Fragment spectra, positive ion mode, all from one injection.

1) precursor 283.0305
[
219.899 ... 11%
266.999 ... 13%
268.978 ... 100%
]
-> Reads as inorganic or metal-containing ion. tR 942 s.

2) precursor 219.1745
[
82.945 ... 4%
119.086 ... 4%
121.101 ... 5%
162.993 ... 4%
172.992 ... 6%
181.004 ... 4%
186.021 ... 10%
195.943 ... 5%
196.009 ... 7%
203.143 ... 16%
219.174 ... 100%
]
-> C15H23O+; most likely C15H22O as [M+H]+. No structure assigned. tR 942 s.

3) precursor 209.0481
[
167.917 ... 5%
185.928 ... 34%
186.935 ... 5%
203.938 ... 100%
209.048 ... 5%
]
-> Reads as inorganic or metal-containing ion. tR 944 s.

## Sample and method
Source: Mastigocladus laminosus SAG 4.840
Instrument: Q Exactive HF
Study design: Twenty cyanobacterial strains were grown in shaking flasks to build reference metabolomes for microbeMASST. Supernatants were extracted by solid phase extraction and cell pellets with 80% methanol, so each strain is measured in two extract types.
Setting: shaking flask culture
Extract: solid phase extraction
Material: culture supernatant
Dataset: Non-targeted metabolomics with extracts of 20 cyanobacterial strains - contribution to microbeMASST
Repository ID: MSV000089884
